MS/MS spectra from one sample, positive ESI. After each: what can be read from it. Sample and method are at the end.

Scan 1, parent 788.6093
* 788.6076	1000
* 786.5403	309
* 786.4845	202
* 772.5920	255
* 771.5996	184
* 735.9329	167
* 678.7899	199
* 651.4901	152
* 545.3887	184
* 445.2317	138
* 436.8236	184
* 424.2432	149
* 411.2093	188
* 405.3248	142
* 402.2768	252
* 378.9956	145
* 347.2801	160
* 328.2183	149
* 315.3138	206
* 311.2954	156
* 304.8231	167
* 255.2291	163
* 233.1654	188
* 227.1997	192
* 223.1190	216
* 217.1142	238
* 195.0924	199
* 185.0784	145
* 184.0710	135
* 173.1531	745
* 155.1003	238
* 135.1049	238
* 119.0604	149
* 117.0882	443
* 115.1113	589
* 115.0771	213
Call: Best ion formula, uncertain: C40H86NO13+. This ion alone may not settle the call. Eluted at 454 s.

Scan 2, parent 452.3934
* 452.3893	167 precursor
* 437.3766	93
* 436.3699	222
* 435.3687	1000 C24H51O6+ (loss of NH3)
* 435.2979	53
* 434.7031	45
* 391.3474	44
* 383.8058	38
* 354.8900	42
* 329.3121	81
* 314.9362	35
* 286.2787	33
* 285.3202	35
* 285.2717	42
* 280.2257	40
* 243.2593	52
* 240.1594	41
* 239.1503	148 C10H23O6+
* 195.1257	40
* 179.1737	34
* 178.1169	37
* 177.9013	36
* 177.1135	158
* 161.1319	35
* 151.0959	51 C6H15O4+
* 141.1653	46
* 134.0947	37
* 133.0850	288
* 128.1492	55
* 127.1527	78
* 120.9900	43
* 111.1154	46 C8H15+
* 108.0894	41
* 91.0761	38
* 89.0608	170
* 85.1027	53
Call: C24H54NO6+; most likely C24H50O6 as [M+NH4]+. No structure assigned. This scan alone may not settle the call. Eluted at 455 s.
Possible structures for C24H50O6 [M+NH4]+ (probability): CCCCCCCCCCCCCCOCCOCCOCCOCCOCCO, p=47%; none of these, p=53%

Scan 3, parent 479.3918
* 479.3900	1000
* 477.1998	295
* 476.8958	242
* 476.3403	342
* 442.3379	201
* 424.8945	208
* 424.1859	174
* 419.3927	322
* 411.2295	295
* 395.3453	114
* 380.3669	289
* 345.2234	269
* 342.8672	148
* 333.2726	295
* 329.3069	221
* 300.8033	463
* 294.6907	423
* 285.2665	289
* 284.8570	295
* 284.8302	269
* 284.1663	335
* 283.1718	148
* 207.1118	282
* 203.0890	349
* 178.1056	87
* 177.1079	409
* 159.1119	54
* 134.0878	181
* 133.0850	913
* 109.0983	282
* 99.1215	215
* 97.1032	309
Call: Best ion formula, uncertain: C26H55O7+. This scan alone may not settle the call. Some main peaks are unassigned, so the spectrum may be mixed. Eluted at 455 s.

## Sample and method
Sample origin: Homo sapiens
MS platform: maXis
Sample: material: skin swab, Foot; time: week 5.5; method: C18 positive ESI, maXis Q-TOF; treatment: common beauty products applied; clinical group: healthy
Dataset: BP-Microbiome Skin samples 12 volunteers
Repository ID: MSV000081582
